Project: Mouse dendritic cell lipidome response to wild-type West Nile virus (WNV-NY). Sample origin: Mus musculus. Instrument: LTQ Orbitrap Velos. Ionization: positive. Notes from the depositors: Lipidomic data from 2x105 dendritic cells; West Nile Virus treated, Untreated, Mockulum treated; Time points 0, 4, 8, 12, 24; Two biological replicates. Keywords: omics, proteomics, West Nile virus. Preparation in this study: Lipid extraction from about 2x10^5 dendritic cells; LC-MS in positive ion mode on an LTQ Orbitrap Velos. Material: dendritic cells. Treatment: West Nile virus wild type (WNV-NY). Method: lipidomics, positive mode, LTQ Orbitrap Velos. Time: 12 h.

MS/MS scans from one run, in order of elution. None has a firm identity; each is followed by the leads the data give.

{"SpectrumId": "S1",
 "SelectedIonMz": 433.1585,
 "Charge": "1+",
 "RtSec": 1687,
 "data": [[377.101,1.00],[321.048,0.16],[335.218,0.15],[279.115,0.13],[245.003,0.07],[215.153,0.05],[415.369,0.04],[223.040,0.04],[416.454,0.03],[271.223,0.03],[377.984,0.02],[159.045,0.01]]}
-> Candidate ion formulas, none certain: C22H27Cl2N4O+, score 0.32.

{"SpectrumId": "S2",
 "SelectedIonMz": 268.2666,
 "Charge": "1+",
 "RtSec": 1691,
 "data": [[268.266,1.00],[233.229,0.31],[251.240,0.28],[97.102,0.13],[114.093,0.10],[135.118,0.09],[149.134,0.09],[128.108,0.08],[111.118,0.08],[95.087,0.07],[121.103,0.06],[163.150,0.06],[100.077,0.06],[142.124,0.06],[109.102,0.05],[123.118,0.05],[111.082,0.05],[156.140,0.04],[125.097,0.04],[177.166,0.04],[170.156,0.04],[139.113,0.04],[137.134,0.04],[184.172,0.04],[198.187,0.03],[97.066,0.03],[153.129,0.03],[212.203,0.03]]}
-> Probably FA 17:1 amide, C17H33NO, as [M+H]+. (p = 0.75).
Annotated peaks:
268.266 C17H34NO+ (precursor)
251.240 C17H31O+ (loss of NH3)
233.229 C17H29+ (loss of H2O + NH3)
212.203 C13H26NO+ (loss of C4H8)
198.187 C12H24NO+ (loss of C5H10)
184.172 C11H22NO+ (loss of C6H12)
170.156 C10H20NO+ (loss of C7H14)
156.140 C9H18NO+ (loss of C8H16)
153.129 C10H17O+ (loss of C7H17N)
142.124 C8H16NO+ (loss of C9H18)
139.113 C9H15O+ (loss of C8H19N)
137.134 C10H17+ (loss of C7H17NO)
135.118 C10H15+ (loss of C7H19NO)
128.108 C7H14NO+ (loss of C10H20)
125.097 C8H13O+ (loss of C9H21N)
123.118 C9H15+ (loss of C8H19NO)
121.103 C9H13+ (loss of C8H21NO)
114.093 C6H12NO+ (loss of C11H22)
111.118 C8H15+ (loss of C9H19NO)
111.082 C7H11O+ (loss of C10H23N)
109.102 C8H13+ (loss of C9H21NO)
100.077 C5H10NO+ (loss of C12H24)
97.102 C7H13+ (loss of C10H21NO)
97.066 C6H9O+ (loss of C11H25N)
95.087 C7H11+ (loss of C10H23NO)

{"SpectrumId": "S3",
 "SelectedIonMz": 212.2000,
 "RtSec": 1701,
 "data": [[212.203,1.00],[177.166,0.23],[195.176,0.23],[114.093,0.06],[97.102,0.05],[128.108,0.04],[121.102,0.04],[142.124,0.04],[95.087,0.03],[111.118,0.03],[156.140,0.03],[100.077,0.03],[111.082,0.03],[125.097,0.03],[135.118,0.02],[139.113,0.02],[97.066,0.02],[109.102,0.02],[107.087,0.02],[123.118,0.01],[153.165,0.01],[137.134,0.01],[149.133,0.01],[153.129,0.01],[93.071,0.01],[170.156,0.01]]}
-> C13H26NO+; most likely C13H25NO as [M+H]+. No structure assigned. (p = 0.86).
Annotated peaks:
212.203 C13H26NO+ (precursor)
195.176 C13H23O+ (loss of NH3)
177.166 C13H21+ (loss of H2O + NH3)
156.140 C9H18NO+ (loss of C4H8)
153.165 C11H21+ (loss of C2H5NO)
142.124 C8H16NO+ (loss of C5H10)
139.113 C9H15O+ (loss of C4H11N)
135.118 C10H15+ (loss of C3H11NO)
128.108 C7H14NO+ (loss of C6H12)
125.097 C8H13O+ (loss of C5H13N)
123.118 C9H15+ (loss of C4H11NO)
114.093 C6H12NO+ (loss of C7H14)
111.118 C8H15+ (loss of C5H11NO)
111.082 C7H11O+ (loss of C6H15N)
109.102 C8H13+ (loss of C5H13NO)
107.087 C8H11+ (loss of C5H15NO)
100.077 C5H10NO+ (loss of C8H16)
97.102 C7H13+ (loss of C6H13NO)
97.066 C6H9O+ (loss of C7H17N)
95.087 C7H11+ (loss of C6H15NO)

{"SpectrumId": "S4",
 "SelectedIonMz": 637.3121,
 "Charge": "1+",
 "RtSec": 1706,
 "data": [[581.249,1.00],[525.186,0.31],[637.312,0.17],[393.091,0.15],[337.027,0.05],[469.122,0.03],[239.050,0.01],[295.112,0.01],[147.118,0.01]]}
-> Ion formula probably C33H51O8P2+. Another ion of the same compound would help confirm this. (p = 0.54).
Annotated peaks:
637.312 C33H51O8P2+ (precursor)
581.249 C29H43O8P2+ (loss of C4H8)
525.186 C25H35O8P2+ (loss of C8H16)
393.091 C15H23O8P2+

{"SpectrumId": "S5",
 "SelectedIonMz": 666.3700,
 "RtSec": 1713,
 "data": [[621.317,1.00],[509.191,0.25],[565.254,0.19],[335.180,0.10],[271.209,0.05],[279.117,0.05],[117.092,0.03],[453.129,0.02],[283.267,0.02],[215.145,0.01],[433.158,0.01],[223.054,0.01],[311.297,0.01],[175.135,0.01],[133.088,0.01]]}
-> Candidate ion formulas, none certain: C38H52NO9+, score 0.17; C31H56NO14+, score 0.13. Neutral losses: C2H7N to 621.317.

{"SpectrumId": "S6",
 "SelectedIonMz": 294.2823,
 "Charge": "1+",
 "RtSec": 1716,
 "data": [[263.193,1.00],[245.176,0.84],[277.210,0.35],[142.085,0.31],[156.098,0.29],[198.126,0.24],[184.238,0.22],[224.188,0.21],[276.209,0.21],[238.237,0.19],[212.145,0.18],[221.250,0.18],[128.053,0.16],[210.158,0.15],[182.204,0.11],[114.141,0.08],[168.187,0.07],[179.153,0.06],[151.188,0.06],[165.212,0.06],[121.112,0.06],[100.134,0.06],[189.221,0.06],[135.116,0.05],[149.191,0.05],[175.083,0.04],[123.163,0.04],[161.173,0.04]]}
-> Composition C19H36NO+; not identified further. A better scan would help confirm this. Much of the strong signal is not assigned to this ion.

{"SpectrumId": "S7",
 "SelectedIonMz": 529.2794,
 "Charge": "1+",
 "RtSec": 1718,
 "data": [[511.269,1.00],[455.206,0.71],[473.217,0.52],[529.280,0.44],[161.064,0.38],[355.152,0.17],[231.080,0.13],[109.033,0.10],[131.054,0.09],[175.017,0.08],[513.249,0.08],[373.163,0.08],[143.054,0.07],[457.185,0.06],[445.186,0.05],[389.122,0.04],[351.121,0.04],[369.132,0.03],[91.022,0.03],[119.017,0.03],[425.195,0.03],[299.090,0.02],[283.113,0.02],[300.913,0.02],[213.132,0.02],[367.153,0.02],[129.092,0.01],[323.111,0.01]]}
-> Candidate ion formulas, none certain: C26H45N2O5S2+, score 0.08. Neutral losses: H2O to 511.269, C4H8 to 473.217.

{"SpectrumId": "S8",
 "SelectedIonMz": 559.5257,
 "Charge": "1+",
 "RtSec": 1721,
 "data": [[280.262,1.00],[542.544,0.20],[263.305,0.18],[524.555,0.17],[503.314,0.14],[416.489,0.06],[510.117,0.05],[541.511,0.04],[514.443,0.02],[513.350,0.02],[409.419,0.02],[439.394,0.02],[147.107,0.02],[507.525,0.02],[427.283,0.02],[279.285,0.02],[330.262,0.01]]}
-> Ion formula probably C36H67N2O2+. Another ion of the same compound would help confirm this.

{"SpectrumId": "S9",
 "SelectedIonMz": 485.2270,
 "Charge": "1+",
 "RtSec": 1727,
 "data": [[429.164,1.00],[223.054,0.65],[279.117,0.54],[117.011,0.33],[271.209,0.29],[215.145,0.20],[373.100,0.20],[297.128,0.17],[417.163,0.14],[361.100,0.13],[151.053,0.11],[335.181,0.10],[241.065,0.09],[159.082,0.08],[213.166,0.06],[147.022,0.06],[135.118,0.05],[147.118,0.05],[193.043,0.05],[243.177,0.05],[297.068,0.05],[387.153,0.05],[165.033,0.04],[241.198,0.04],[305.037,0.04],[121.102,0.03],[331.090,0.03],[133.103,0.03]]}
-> Candidate ion formulas, none certain: C32H34ClO2+, score 0.08. Neutral losses: C4H8 to 429.164, C5H8 to 417.163.

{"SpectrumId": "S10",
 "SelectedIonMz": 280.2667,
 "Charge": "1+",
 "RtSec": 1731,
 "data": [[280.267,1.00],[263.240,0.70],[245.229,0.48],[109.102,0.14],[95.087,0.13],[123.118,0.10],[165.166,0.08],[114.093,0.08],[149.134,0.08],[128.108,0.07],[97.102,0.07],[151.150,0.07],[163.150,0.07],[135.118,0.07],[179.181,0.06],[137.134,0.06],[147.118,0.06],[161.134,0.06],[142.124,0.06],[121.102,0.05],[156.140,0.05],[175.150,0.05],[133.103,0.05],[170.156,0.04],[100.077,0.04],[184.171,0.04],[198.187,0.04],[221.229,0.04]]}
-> Ion formula probably C18H34NO+. (p = 0.86).
Annotated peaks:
280.267 C18H34NO+ (precursor)
263.240 C18H31O+ (loss of NH3)
245.229 C18H29+ (loss of H2O + NH3)
221.229 C16H29+ (loss of C2H5NO)
198.187 C12H24NO+ (loss of C6H10)
184.171 C11H22NO+ (loss of C7H12)
179.181 C13H23+ (loss of C5H11NO)
170.156 C10H20NO+ (loss of C8H14)
165.166 C12H21+ (loss of C6H13NO)
163.150 C12H19+ (loss of C6H15NO)
156.140 C9H18NO+ (loss of C9H16)
151.150 C11H19+ (loss of C7H15NO)
149.134 C11H17+ (loss of C7H17NO)
147.118 C11H15+ (loss of C7H19NO)
142.124 C8H16NO+ (loss of C10H18)
137.134 C10H17+ (loss of C8H17NO)
135.118 C10H15+ (loss of C8H19NO)
133.103 C10H13+ (loss of C8H21NO)
128.108 C7H14NO+ (loss of C11H20)
123.118 C9H15+ (loss of C9H19NO)
121.102 C9H13+ (loss of C9H21NO)
114.093 C6H12NO+ (loss of C12H22)
109.102 C8H13+ (loss of C10H21NO)
100.077 C5H10NO+ (loss of C13H24)
97.102 C7H13+ (loss of C11H21NO)
95.087 C7H11+ (loss of C11H23NO)

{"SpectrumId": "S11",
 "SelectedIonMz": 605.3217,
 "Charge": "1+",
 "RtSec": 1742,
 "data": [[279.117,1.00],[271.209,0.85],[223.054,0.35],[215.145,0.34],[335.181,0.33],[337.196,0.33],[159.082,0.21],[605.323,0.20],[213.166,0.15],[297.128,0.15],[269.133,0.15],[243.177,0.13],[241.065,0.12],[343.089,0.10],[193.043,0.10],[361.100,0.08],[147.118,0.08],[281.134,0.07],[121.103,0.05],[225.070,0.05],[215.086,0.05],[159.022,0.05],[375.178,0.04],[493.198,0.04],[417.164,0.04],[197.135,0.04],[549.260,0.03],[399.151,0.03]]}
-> Likely Bis (2,4-di-tert-butylphenyl) pentaerythritol diphosphite, CC(C)(C)c1ccc(OP2OCC3(CO2)COP(Oc2ccc(C(C)(C)C)cc2C(C)(C)C)OC3)c(C(C)(C)C)c1 or a close isomer (C33H50O6P2, [M+H]+). Class: Benzene and substituted derivatives. (p = 0.89).
Ranked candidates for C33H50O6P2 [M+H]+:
Bis (2,4-di-tert-butylphenyl) pentaerythritol diphosphite, CC(C)(C)c1ccc(OP2OCC3(CO2)COP(Oc2ccc(C(C)(C)C)cc2C(C)(C)C)OC3)c(C(C)(C)C)c1 (38%)
none of these (62%)
Annotated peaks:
605.323 C33H51O6P2+ (precursor)
361.100 C15H23O6P2+
343.089 C15H21O5P2+
337.196 C19H30O3P+
271.209 C19H27O+
243.177 C17H23O+
215.145 C15H19O+
213.166 C16H21+
159.082 C11H11O+
159.022 C6H8O3P+
147.118 C11H15+
121.103 C9H13+

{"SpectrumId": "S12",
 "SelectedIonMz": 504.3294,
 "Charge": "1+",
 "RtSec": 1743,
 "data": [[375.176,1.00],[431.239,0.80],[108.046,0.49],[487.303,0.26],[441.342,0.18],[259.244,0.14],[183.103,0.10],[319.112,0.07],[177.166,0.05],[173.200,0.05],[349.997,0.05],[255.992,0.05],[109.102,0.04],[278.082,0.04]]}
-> Ion formula probably C29H47NO4P+. (p = 0.80).
Annotated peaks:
487.303 C29H44O4P+ (loss of NH3)
431.239 C25H36O4P+ (loss of C4H11N)
375.176 C21H28O4P+ (loss of C8H19N)
319.112 C17H20O4P+ (loss of C12H27N)
259.244 C19H31+
177.166 C13H21+
109.102 C8H13+

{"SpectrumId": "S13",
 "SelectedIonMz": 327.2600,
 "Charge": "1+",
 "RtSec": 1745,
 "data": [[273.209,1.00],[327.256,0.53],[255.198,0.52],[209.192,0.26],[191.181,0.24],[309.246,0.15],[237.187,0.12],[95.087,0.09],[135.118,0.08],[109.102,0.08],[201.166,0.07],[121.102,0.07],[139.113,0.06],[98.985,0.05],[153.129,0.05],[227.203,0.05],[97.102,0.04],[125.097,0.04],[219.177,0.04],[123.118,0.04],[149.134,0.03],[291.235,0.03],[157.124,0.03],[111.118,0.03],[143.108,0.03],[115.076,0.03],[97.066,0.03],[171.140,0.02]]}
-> Ion formula probably C19H35O4+. (p = 0.75).
Annotated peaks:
327.256 C19H35O4+ (precursor)
309.246 C19H33O3+ (loss of H2O)
273.209 C15H29O4+ (loss of C4H6)
255.198 C15H27O3+ (loss of C4H8O)
237.187 C15H25O2+ (loss of C4H10O2)
227.203 C14H27O2+ (loss of C5H8O2)
209.192 C14H25O+ (loss of C5H10O3)
191.181 C14H23+ (loss of C5H12O4)
153.129 C10H17O+ (loss of C9H18O3)
139.113 C9H15O+ (loss of C10H20O3)
135.118 C10H15+ (loss of C9H20O4)
125.097 C8H13O+
121.102 C9H13+
109.102 C8H13+
97.102 C7H13+
95.087 C7H11+

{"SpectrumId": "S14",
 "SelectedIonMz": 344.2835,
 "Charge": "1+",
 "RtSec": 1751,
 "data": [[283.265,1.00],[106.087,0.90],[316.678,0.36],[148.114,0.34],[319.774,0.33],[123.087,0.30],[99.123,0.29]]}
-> Composition C19H38NO4+; not identified further. A better scan would help confirm this. (p = 0.96).
Annotated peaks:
283.265 C18H35O2+ (loss of CH3NO2)
148.114 C10H14N+ (loss of C9H24O4)
106.087 C4H12NO2+

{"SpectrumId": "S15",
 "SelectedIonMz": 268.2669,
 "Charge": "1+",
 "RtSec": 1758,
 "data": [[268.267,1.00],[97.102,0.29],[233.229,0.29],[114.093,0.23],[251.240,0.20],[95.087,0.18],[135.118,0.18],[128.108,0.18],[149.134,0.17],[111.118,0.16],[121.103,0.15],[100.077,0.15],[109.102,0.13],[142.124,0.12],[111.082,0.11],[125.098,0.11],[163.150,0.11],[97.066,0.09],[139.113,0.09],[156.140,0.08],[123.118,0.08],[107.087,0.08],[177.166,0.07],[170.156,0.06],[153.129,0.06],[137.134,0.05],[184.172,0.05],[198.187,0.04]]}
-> Probably FA 17:1 amide, C17H33NO, as [M+H]+. (p = 0.81).
Annotated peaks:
268.267 C17H34NO+ (precursor)
251.240 C17H31O+ (loss of NH3)
233.229 C17H29+ (loss of H2O + NH3)
198.187 C12H24NO+ (loss of C5H10)
184.172 C11H22NO+ (loss of C6H12)
170.156 C10H20NO+ (loss of C7H14)
156.140 C9H18NO+ (loss of C8H16)
153.129 C10H17O+ (loss of C7H17N)
142.124 C8H16NO+ (loss of C9H18)
139.113 C9H15O+ (loss of C8H19N)
137.134 C10H17+ (loss of C7H17NO)
135.118 C10H15+ (loss of C7H19NO)
128.108 C7H14NO+ (loss of C10H20)
125.098 C8H13O+ (loss of C9H21N)
123.118 C9H15+ (loss of C8H19NO)
121.103 C9H13+ (loss of C8H21NO)
114.093 C6H12NO+ (loss of C11H22)
111.118 C8H15+ (loss of C9H19NO)
111.082 C7H11O+ (loss of C10H23N)
109.102 C8H13+ (loss of C9H21NO)
107.087 C8H11+ (loss of C9H23NO)
100.077 C5H10NO+ (loss of C12H24)
97.102 C7H13+ (loss of C10H21NO)
97.066 C6H9O+ (loss of C11H25N)
95.087 C7H11+ (loss of C10H23NO)

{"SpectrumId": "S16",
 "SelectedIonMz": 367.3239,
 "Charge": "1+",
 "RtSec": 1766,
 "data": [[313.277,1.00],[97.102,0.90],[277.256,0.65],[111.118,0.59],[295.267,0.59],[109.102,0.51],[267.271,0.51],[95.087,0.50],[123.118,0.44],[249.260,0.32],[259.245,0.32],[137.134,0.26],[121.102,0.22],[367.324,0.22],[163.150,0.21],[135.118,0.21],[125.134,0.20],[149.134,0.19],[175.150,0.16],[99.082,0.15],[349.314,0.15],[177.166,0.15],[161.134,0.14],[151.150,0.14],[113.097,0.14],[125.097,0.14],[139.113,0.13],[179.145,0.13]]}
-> Candidate ion formulas, none certain: C23H43O3+, score 0.88. Assuming C23H43O3+: fragments: 349.314 C23H41O2+, 313.277 C19H37O3+, 295.267 C19H35O2+, 277.256 C19H33O+, 267.271 C18H35O+, 249.260 C18H33+, 179.145 C12H19O+, 177.166 C13H21+, 175.150 C13H19+, 163.150 C12H19+, 161.134 C12H17+, 151.150 C11H19+, 149.134 C11H17+, 139.113 C9H15O+, 137.134 C10H17+, 135.118 C10H15+, 125.134 C9H17+, 125.097 C8H13O+, 123.118 C9H15+, 121.102 C9H13+, 113.097 C7H13O+, 111.118 C8H15+, 109.102 C8H13+, 99.082 C6H11O+, 97.102 C7H13+, 95.087 C7H11+. Neutral losses: H2O to 349.314.

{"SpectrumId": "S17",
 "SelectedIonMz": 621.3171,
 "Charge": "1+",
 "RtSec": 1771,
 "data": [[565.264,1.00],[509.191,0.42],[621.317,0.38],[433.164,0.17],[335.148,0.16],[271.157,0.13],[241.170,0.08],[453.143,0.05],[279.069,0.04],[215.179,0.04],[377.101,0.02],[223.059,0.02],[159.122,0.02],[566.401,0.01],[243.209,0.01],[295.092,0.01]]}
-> Composition C33H51O7P2+; not identified further. A better scan would help confirm this.

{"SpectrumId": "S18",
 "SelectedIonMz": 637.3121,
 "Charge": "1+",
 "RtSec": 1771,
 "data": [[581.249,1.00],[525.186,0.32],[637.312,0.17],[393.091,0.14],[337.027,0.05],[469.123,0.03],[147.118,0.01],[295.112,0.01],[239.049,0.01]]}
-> Ion formula probably C33H51O8P2+. Another ion of the same compound would help confirm this. (p = 0.62).
Annotated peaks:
637.312 C33H51O8P2+ (precursor)
581.249 C29H43O8P2+ (loss of C4H8)
525.186 C25H35O8P2+ (loss of C8H16)
393.091 C15H23O8P2+

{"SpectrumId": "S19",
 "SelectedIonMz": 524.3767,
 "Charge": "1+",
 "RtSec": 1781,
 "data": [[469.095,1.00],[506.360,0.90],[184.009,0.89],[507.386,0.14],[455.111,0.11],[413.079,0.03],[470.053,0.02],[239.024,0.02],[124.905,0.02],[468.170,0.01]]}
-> Composition C26H55NO7P+; not identified further. A better scan would help confirm this.
